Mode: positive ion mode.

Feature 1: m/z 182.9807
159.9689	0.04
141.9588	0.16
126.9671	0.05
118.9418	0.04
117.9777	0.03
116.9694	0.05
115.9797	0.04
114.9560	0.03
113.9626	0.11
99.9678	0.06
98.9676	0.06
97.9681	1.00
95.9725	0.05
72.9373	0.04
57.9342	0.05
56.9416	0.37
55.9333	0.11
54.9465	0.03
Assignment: Likely inorganic or metal-containing ion. Confidence 0.80. RT = 0.2 min

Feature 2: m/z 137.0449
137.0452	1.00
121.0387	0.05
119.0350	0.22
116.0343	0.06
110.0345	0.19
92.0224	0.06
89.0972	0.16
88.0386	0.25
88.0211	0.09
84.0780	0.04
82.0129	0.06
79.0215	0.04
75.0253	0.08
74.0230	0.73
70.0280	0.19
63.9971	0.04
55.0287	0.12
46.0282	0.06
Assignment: Ion C5H5N4O+, likely [M+H]+ of C5H4N4O; structure open. RT = 0.7 min

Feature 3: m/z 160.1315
160.1324	0.34 precursor
104.0415	0.02
103.0382	1.00
102.0907	0.36 C5H12NO+ (C3H6O lost)
101.0588	0.30 C5H9O2+ (C3H9N lost)
85.0282	0.34 C4H5O2+ (C4H13N lost)
83.0487	0.09 C5H7O+ (C3H11NO lost)
72.9355	0.01
61.0843	0.02
60.0802	0.67 C3H10N+ (C5H8O2 lost)
59.0718	0.03
59.0483	0.03
58.0647	0.32 C3H8N+ (C5H10O2 lost)
57.0327	0.03
56.0496	0.02
55.0534	0.08 C4H7+ (C4H11NO2 lost)
44.0490	0.03
43.0174	0.08 C2H3O+ (C6H15NO lost)
Assignment: Ion formula C8H18NO2+; adduct and structure open. Confidence 1.00. RT = 0.8 min.
Possible structures for C8H18NO2 [M]+ (probability): (2-hydroxy-4-oxopentyl)-trimethylazanium, CC(=O)CC(O)C[N+](C)(C)C: 50%; something else: 50%

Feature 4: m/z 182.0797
165.0540	0.15 C9H9O3+ (NH3 lost)
147.0430	0.11 C9H7O2+ (H2O + NH3 lost)
141.9583	0.09
136.0746	1.00 C8H10NO+ (CH2O2 lost)
124.9993	0.59
123.0440	0.63 C7H7O2+ (C2H5NO lost)
119.0486	0.38 C8H7O+ (CH5NO2 lost)
107.0488	0.18 C7H7O+ (C2H5NO2 lost)
98.9829	0.23
97.9682	0.59
95.0474	0.15
91.0536	0.49 C7H7+ (C2H5NO3 lost)
86.0955	0.41
77.0378	0.30 C6H5+ (C3H7NO3 lost)
71.0719	0.14
65.0382	0.10 C5H5+ (C4H7NO3 lost)
56.9416	0.31
55.9342	0.11
Assignment: Tentatively Tyrosine, NC(Cc1ccc(O)cc1)C(=O)O (C9H11NO3, [M+H]+). Class: Carboxylic acids and derivatives. Confidence 0.56. RT = 1.0 min.
Possible structures for C9H11NO3 [M+H]+ (probability): Tyrosine, NC(Cc1ccc(O)cc1)C(=O)O: 56%; something else: 44%

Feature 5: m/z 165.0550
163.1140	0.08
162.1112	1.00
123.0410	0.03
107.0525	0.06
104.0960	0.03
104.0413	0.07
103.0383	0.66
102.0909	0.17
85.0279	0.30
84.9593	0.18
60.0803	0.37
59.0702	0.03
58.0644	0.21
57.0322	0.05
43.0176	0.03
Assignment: Low-mass fragments fit 102.0909 C5H12NO+, 85.0279 C4H5O2+, 60.0803 C3H10N+, 58.0644 C3H8N+. RT = 1.0 min

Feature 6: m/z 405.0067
307.0844	0.13
268.1032	0.15
136.0615	0.33 C7H8N2O+•
130.0497	0.08 C5H8NO3+
98.0317	0.05
97.0277	1.00 C5H5O2+
84.0434	0.07 C4H6NO+
69.0338	0.11 C4H5O+
Assignment: [M+H]+ of C9H14N2O12P2; a weak lead is Uridine 5'-diphosphate, O=c1ccn(C2OC(COP(=O)(O)OP(=O)(O)O)C(O)C2O)c(=O)[nH]1 or something close to it. Class: Pyrimidine nucleotides. Confidence 0.68. RT = 1.2 min.
Possible structures for C9H14N2O12P2 [M+H]+ (probability): Uridine 5'-diphosphate, O=c1ccn(C2OC(COP(=O)(O)OP(=O)(O)O)C(O)C2O)c(=O)[nH]1: 47%; something else: 53%

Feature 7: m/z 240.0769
240.0794	0.20 precursor
222.0665	0.18 C12H13ClNO+ (H2O lost)
205.0410	0.21 C12H10ClO+ (H2O + NH3 lost)
197.0524	0.17
195.0560	0.72 C11H12ClO+ (CH3NO lost)
179.0455	0.11
179.0262	0.23
177.0452	0.47 C11H10Cl+ (CH5NO2 lost)
153.0281	0.15
151.0309	0.58 C9H8Cl+ (C3H7NO2 lost)
142.0762	0.16 C11H10+•
141.9580	0.19
141.0691	0.35 C11H9+ (CH6ClNO2 lost)
127.0126	0.35
125.0145	0.82 C7H6Cl+ chlorobenzyl
116.0610	0.78 C9H8+•
115.0534	1.00 C9H7+ (C3H8ClNO2 lost)
89.0374	0.20 C7H5+ (C5H10ClNO2 lost)
Assignment: Likely Hydroxynorketamine, NC1(c2ccccc2Cl)CCCC(O)C1=O (C12H14ClNO2, [M+H]+). Class: Benzene and substituted derivatives. Confidence 0.72. RT = 2.6 min.
Possible structures for C12H14ClNO2 [M+H]+ (probability): Hydroxynorketamine, NC1(c2ccccc2Cl)CCCC(O)C1=O: 72%; something else: 28%

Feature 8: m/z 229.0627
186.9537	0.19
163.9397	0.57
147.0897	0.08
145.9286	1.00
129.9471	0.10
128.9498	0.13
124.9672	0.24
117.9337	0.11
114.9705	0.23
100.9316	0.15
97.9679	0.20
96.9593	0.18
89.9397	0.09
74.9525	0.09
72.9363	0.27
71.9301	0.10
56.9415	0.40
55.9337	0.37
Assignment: No annotation. RT = 3.1 min

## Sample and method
Organism: Mus musculus
Acquired on: impact II
Material: lung
Method: reversed-phase C18, positive mode, Impact II QTOF
Data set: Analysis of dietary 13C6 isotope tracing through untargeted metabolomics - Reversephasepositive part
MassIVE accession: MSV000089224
